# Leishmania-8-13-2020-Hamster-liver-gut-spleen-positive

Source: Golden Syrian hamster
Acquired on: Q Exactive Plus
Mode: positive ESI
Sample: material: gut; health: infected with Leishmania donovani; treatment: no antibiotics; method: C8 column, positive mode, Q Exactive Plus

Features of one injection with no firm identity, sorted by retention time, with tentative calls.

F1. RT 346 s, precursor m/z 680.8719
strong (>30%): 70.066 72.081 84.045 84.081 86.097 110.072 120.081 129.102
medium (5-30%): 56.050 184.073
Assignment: Low-mass fragments fit 120.081 C8H10N+, 86.097 C5H12N+, 84.081 C5H10N+, 84.045 C4H6NO+, 72.081 C4H10N+, 70.066 C4H8N+, 56.050 C3H6N+. Often a marker: 120.081 (phenylalanine immonium), 84.081 (lysine or pipecolate immonium), 84.045 (glutamate or glutamine fragment); isomers are possible. Formula: undetermined. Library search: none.

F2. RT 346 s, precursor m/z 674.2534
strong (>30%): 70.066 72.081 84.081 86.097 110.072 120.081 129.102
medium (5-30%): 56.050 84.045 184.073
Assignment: Low-mass fragments fit 120.081 C8H10N+, 110.072 C5H8N3+, 86.097 C5H12N+, 84.081 C5H10N+, 84.045 C4H6NO+, 72.081 C4H10N+, 70.066 C4H8N+, 56.050 C3H6N+. Often a marker: 120.081 (phenylalanine immonium), 110.072 (histidine immonium), 84.081 (lysine or pipecolate immonium); isomers are possible. Formula: undetermined. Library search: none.

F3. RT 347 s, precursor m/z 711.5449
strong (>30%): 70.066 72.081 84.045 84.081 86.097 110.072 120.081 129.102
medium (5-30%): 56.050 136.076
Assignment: Low-mass fragments fit 120.081 C8H10N+, 110.072 C5H8N3+, 86.097 C5H12N+, 84.081 C5H10N+, 84.045 C4H6NO+, 72.081 C4H10N+, 70.066 C4H8N+, 56.050 C3H6N+. Often a marker: 120.081 (phenylalanine immonium), 110.072 (histidine immonium), 84.081 (lysine or pipecolate immonium); isomers are possible. Formula: undetermined. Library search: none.

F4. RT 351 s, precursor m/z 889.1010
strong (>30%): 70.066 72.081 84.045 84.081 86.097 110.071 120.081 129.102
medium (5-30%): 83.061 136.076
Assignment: Low-mass fragments fit 120.081 C8H10N+, 110.071 C5H8N3+, 86.097 C5H12N+, 84.081 C5H10N+, 84.045 C4H6NO+, 83.061 C4H7N2+, 72.081 C4H10N+, 70.066 C4H8N+. Often a marker: 120.081 (phenylalanine immonium), 110.071 (histidine immonium), 86.097 (leucine or isoleucine immonium); isomers are possible. Formula: undetermined. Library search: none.

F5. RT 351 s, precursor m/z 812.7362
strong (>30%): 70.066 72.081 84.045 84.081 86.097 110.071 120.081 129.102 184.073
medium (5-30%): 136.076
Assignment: Low-mass fragments fit 120.081 C8H10N+, 110.071 C5H8N3+, 86.097 C5H12N+, 84.081 C5H10N+, 84.045 C4H6NO+, 72.081 C4H10N+, 70.066 C4H8N+. Often a marker: 120.081 (phenylalanine immonium), 110.071 (histidine immonium), 84.081 (lysine or pipecolate immonium); isomers are possible. Formula: undetermined. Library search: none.

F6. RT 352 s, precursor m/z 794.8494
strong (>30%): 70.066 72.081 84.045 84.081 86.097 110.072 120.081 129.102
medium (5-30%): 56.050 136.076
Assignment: Low-mass fragments fit 120.081 C8H10N+, 110.072 C5H8N3+, 86.097 C5H12N+, 84.081 C5H10N+, 84.045 C4H6NO+, 72.081 C4H10N+, 70.066 C4H8N+, 56.050 C3H6N+. Often a marker: 120.081 (phenylalanine immonium), 110.072 (histidine immonium), 84.081 (lysine or pipecolate immonium); isomers are possible. Formula: undetermined. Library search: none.

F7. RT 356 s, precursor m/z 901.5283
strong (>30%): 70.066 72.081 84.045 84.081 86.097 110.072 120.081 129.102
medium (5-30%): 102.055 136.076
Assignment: Low-mass fragments fit 120.081 C8H10N+, 110.072 C5H8N3+, 102.055 C4H8NO2+, 86.097 C5H12N+, 84.081 C5H10N+, 84.045 C4H6NO+, 72.081 C4H10N+, 70.066 C4H8N+. Often a marker: 120.081 (phenylalanine immonium), 110.072 (histidine immonium), 86.097 (leucine or isoleucine immonium); isomers are possible. Formula: undetermined. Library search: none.

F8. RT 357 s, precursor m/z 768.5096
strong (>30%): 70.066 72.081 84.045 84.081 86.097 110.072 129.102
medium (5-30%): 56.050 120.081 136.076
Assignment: Low-mass fragments fit 120.081 C8H10N+, 110.072 C5H8N3+, 86.097 C5H12N+, 84.081 C5H10N+, 84.045 C4H6NO+, 72.081 C4H10N+, 70.066 C4H8N+, 56.050 C3H6N+. Often a marker: 120.081 (phenylalanine immonium), 110.072 (histidine immonium), 86.097 (leucine or isoleucine immonium); isomers are possible. Formula: undetermined. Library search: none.

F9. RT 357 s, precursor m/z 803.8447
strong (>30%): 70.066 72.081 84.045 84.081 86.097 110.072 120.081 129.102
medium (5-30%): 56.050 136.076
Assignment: Low-mass fragments fit 120.081 C8H10N+, 110.072 C5H8N3+, 86.097 C5H12N+, 84.081 C5H10N+, 84.045 C4H6NO+, 72.081 C4H10N+, 70.066 C4H8N+, 56.050 C3H6N+. Often a marker: 120.081 (phenylalanine immonium), 110.072 (histidine immonium), 86.097 (leucine or isoleucine immonium); isomers are possible. Formula: undetermined. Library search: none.

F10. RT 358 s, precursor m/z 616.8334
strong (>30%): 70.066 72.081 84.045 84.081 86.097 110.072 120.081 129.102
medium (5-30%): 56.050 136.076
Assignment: Low-mass fragments fit 120.081 C8H10N+, 86.097 C5H12N+, 84.081 C5H10N+, 84.045 C4H6NO+, 72.081 C4H10N+, 70.066 C4H8N+, 56.050 C3H6N+. Often a marker: 120.081 (phenylalanine immonium), 86.097 (leucine or isoleucine immonium), 84.081 (lysine or pipecolate immonium); isomers are possible. Formula: undetermined. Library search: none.

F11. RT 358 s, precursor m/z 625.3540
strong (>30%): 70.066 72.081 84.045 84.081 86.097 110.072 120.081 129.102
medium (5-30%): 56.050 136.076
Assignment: Low-mass fragments fit 120.081 C8H10N+, 86.097 C5H12N+, 84.081 C5H10N+, 84.045 C4H6NO+, 72.081 C4H10N+, 70.066 C4H8N+, 56.050 C3H6N+. Often a marker: 120.081 (phenylalanine immonium), 86.097 (leucine or isoleucine immonium), 84.081 (lysine or pipecolate immonium); isomers are possible. Formula: undetermined. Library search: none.

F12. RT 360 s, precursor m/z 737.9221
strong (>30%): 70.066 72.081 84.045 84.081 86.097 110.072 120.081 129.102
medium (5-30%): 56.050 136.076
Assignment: Low-mass fragments fit 120.081 C8H10N+, 110.072 C5H8N3+, 86.097 C5H12N+, 84.081 C5H10N+, 84.045 C4H6NO+, 72.081 C4H10N+, 70.066 C4H8N+, 56.050 C3H6N+. Often a marker: 120.081 (phenylalanine immonium), 110.072 (histidine immonium), 86.097 (leucine or isoleucine immonium); isomers are possible. Formula: undetermined. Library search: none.

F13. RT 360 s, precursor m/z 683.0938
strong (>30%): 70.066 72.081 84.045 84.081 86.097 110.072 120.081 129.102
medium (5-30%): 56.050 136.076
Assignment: Low-mass fragments fit 120.081 C8H10N+, 86.097 C5H12N+, 84.081 C5H10N+, 84.045 C4H6NO+, 72.081 C4H10N+, 70.066 C4H8N+, 56.050 C3H6N+. Often a marker: 120.081 (phenylalanine immonium), 86.097 (leucine or isoleucine immonium), 84.081 (lysine or pipecolate immonium); isomers are possible. Formula: undetermined. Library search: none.

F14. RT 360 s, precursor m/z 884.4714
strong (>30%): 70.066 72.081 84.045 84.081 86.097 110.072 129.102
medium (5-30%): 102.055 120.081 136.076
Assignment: Low-mass fragments fit 120.081 C8H10N+, 110.072 C5H8N3+, 102.055 C4H8NO2+, 86.097 C5H12N+, 84.081 C5H10N+, 84.045 C4H6NO+, 72.081 C4H10N+, 70.066 C4H8N+. Often a marker: 120.081 (phenylalanine immonium), 110.072 (histidine immonium), 86.097 (leucine or isoleucine immonium); isomers are possible. Formula: undetermined. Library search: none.

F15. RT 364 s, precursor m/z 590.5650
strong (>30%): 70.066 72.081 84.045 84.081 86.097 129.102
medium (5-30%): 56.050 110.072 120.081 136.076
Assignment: Ranked ion formulas (unconfirmed): C42H72N+ (score 0.72, explains 55%). Assuming C42H72N+: fragment formulas: 120.081 C8H10N+, 86.097 C5H12N+, 84.081 C5H10N+, 72.081 C4H10N+, 70.066 C4H8N+, 56.050 C3H6N+. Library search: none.
